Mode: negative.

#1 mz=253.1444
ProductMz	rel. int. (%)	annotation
73.968	10.41
209.155	100.00	C13H21O2- (loss of CO2)
220.125	11.81
253.146	13.00	C14H21O4- (precursor)
Ion C14H21O4-, likely [M-H]- of C14H22O4; structure open. The spectrum may be mixed. tR 634 s. CE 30.
Ranked candidates for C14H22O4 [M-H]-: C=C1C(=O)OC(CCCCCCCC)C1C(=O)O: 26%; 4-methyl-2-octyl-5-oxo-2H-furan-3-carboxylic acid, CCCCCCCCC1OC(=O)C(C)=C1C(=O)O: 4%; none of these: 70%

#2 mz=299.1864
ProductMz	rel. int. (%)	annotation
59.014	100.00	C2H3O2-
87.009	63.96	C3H3O3-
99.045	35.06	C5H7O2-
106.045	31.62
113.061	37.26	C6H9O2-
186.185	31.67
299.187	77.69	C16H27O5- (precursor)
Best ion formula, uncertain: C16H27O5-. This scan alone may not settle the call. The spectrum may be mixed. tR 634 s. CE 30.

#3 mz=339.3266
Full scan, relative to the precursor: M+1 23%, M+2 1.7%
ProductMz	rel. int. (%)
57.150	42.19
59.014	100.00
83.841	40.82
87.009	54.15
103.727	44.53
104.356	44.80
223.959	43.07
Best ion formula, uncertain: C22H43O2-. May be an in-source fragment. Some main peaks are unassigned, so the spectrum may be mixed. tR 635 s. CE 30.

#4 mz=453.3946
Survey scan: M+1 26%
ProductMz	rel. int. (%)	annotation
55.415	13.76
60.802	12.39
189.707	11.23
190.787	11.63
227.202	100.00	C14H27O2-
Composition C28H53O4-; not identified further. This scan alone may not settle the call. tR 635 s. CE 30.
Ranked candidates for C28H54O4 [M-H]-: 3-tetradecanoyloxytetradecanoic acid, CCCCCCCCCCCCCC(=O)OC(CCCCCCCCCCC)CC(=O)O: 21%; 7-tetradecanoyloxytetradecanoic acid, CCCCCCCCCCCCCC(=O)OC(CCCCCCC)CCCCCC(=O)O: 11%; 9-tetradecanoyloxytetradecanoic acid, CCCCCCCCCCCCCC(=O)OC(CCCCC)CCCCCCCC(=O)O: 11%; 8-tetradecanoyloxytetradecanoic acid, CCCCCCCCCCCCCC(=O)OC(CCCCCC)CCCCCCC(=O)O: 10%; 5-tetradecanoyloxytetradecanoic acid, CCCCCCCCCCCCCC(=O)OC(CCCCCCCCC)CCCC(=O)O: 4%; none of these: 43%

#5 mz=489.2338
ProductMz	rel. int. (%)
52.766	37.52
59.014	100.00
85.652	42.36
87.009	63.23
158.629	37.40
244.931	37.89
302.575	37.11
Best ion formula, uncertain: C23H37O11-. This scan alone may not settle the call. Some main peaks are unassigned, so the spectrum may be mixed. The spectrum may be mixed. tR 635 s. CE 30.

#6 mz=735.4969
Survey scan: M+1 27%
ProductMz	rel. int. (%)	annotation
204.881	13.40
239.143	14.40
257.230	19.02
283.265	55.96	C18H35O2-
301.217	100.00	C20H29O2-
388.093	15.08
451.277	18.70
530.147	15.05
567.144	14.18
Best ion formula, uncertain: C42H72O8P-. This scan alone may not settle the call. tR 635 s. CE 30.
Ranked candidates for C42H73O8P [M-H]-: CCC=CCC=CCC=CCC=CCC=CCCCC(=O)OC(COC(=O)CCCCCCCCCCCCCCCCC)COP(=O)(O)OC: 17%; CCC=CCC=CCC=CCC=CCC=CCCCC(=O)OC(COC(=O)CCCCCCCCCCCCCCCC)COP(=O)(O)OCC: 3%; none of these: 80%

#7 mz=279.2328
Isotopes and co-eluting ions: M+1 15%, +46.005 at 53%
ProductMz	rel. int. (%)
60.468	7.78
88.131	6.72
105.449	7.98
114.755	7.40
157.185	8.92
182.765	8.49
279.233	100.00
Best ion formula, uncertain: C18H31O2-. Another ion of the same compound would help confirm this. tR 636 s. CE 30.

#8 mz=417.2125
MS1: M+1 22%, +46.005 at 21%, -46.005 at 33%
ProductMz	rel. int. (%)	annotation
59.014	100.00	C2H3O2-
61.408	9.94
87.009	17.55	C3H3O3-
123.320	12.12
139.389	13.15
143.921	11.44
212.608	11.20
342.640	11.99
Best ion formula, uncertain: C20H33O9-. tR 636 s. CE 30.

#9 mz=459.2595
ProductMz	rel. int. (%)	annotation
59.014	100.00	C2H3O2-
85.911	15.60
86.102	15.54
186.915	13.76
Best ion formula, uncertain: C23H39O9-. This scan alone may not settle the call. The spectrum may be mixed. tR 636 s. CE 30.

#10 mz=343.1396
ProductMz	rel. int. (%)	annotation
59.014	100.00	C2H3O2-
87.009	29.59	C3H3O3-
99.045	34.72	C5H7O2-
162.958	25.42
243.126	24.58
Best ion formula, uncertain: C16H23O8-. The spectrum may be mixed. tR 636 s. CE 30.

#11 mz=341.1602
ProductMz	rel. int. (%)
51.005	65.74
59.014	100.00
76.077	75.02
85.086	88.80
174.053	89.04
Best ion formula, uncertain: C17H25O7-. The spectrum may be mixed. tR 636 s. CE 30.

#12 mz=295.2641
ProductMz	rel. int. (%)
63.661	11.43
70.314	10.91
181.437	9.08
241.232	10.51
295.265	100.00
Best ion formula, uncertain: C19H35O2-. This scan alone may not settle the call. The spectrum may be mixed. tR 636 s. CE 30.

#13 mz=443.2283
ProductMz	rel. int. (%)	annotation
51.647	21.22
59.014	100.00	C2H3O2-
61.843	25.46
99.046	25.66	C5H7O2-
Composition C22H35O9-; not identified further. Another ion of the same compound would help confirm this. The spectrum may be mixed. tR 636 s. CE 30.

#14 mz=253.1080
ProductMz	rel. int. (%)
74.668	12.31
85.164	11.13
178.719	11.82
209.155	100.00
Best ion formula, uncertain: C13H17O5-. Another ion of the same compound would help confirm this. Some main peaks are unassigned, so the spectrum may be mixed. The spectrum may be mixed. tR 636 s. CE 30.

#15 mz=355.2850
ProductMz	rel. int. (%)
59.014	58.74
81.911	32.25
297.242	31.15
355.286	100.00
Composition C21H39O4-; not identified further. The spectrum may be mixed. tR 637 s. CE 30.

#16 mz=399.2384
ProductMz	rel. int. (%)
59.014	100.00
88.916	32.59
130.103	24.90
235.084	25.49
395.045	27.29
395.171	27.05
Best ion formula, uncertain: C21H35O7-. The spectrum may be mixed. tR 637 s. CE 30.

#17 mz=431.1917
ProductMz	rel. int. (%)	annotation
59.014	100.00	C2H3O2-
73.633	22.63
89.255	20.72
91.601	23.67
129.511	20.53
Composition C20H31O10-; not identified further. This scan alone may not settle the call. The spectrum may be mixed. tR 637 s. CE 30.

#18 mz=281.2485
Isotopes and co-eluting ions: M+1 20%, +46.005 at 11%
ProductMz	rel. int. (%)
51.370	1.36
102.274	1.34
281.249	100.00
Composition C18H33O2-; not identified further. This scan alone may not settle the call. tR 637 s. CE 30.

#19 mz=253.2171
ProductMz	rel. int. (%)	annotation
62.559	11.05
65.300	11.46
86.436	9.72
97.142	13.45
116.438	9.79
120.456	11.56
209.155	91.60	C13H21O2- (loss of C3H8)
253.217	100.00	C16H29O2- (precursor)
Ion C16H29O2-, likely [M-H]- of C16H30O2; structure open. This scan alone may not settle the call. The spectrum may be mixed. tR 638 s. CE 30.

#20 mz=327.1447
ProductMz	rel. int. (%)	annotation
57.035	41.57	C3H5O-
59.014	100.00	C2H3O2-
99.046	43.78	C5H7O2-
105.013	36.03
269.211	39.89
309.245	52.11
327.144	76.90	C16H23O7- (precursor)
Best ion formula, uncertain: C16H23O7-. The spectrum may be mixed. tR 638 s. CE 30.

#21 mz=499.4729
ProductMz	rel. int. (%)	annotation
59.014	100.00	C2H3O2-
145.155	19.15
242.839	17.64
376.201	20.24
Best ion formula, uncertain: C31H63O4-. The spectrum may be mixed. tR 638 s. CE 30.

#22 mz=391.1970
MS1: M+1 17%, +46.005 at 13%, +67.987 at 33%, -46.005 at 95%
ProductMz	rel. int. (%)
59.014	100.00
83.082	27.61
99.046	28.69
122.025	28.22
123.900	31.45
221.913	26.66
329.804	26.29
Best ion formula, uncertain: C18H31O9-. Some main peaks are unassigned, so the spectrum may be mixed. tR 638 s. CE 30.

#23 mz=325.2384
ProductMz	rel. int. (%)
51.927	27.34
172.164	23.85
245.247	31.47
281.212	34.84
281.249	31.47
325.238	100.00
Best ion formula, uncertain: C19H33O4-. The spectrum may be mixed. tR 638 s. CE 30.

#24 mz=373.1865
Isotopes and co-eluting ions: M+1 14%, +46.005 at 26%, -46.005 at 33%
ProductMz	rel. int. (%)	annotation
59.014	100.00	C2H3O2-
73.029	23.60	C3H5O2-
99.025	17.64
205.168	15.52
260.783	15.34
313.896	15.32
367.094	18.13
373.183	32.15	C18H29O8- (precursor)
Best ion formula, uncertain: C18H29O8-. tR 639 s. CE 30.

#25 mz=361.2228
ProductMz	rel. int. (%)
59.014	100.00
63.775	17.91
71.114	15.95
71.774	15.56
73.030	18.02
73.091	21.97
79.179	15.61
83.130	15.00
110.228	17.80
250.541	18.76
Composition C18H33O7-; not identified further. Some main peaks are unassigned, so the spectrum may be mixed. The spectrum may be mixed. tR 639 s. CE 30.

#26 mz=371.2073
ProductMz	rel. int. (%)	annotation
59.014	100.00	C2H3O2-
68.288	17.07
371.210	33.81	C19H31O7- (precursor)
Composition C19H31O7-; not identified further. This scan alone may not settle the call. The spectrum may be mixed. tR 639 s. CE 30.

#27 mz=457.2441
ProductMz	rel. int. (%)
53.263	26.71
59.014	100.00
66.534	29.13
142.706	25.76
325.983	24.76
Best ion formula, uncertain: C23H37O9-. This scan alone may not settle the call. Some main peaks are unassigned, so the spectrum may be mixed. The spectrum may be mixed. tR 640 s. CE 30.

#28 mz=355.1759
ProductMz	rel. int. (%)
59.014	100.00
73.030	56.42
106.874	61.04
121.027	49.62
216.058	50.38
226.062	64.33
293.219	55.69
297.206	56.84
Best ion formula, uncertain: C18H27O7-. This scan alone may not settle the call. Some main peaks are unassigned, so the spectrum may be mixed. The spectrum may be mixed. tR 640 s. CE 30.

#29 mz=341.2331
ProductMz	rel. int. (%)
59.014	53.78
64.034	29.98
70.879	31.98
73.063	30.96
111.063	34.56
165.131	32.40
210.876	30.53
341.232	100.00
Composition C19H33O5-; not identified further. This scan alone may not settle the call. The spectrum may be mixed. tR 640 s. CE 30.

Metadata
Organism: Caenorhabditis elegans
MS platform: Thermo Orbitrap ID-X Tribrid
Preparation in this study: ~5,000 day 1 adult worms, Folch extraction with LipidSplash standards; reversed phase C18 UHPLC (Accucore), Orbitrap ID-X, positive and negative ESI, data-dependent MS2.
Sample: medium: NGM plates with OP50, 51 mM NaCl; material: whole worms (day 1 adults); time: day 1 adult; genotype: osm-8(dr170) ptr-23(dr180) double mutant; method: negative mode lipidomics, C18
Dataset: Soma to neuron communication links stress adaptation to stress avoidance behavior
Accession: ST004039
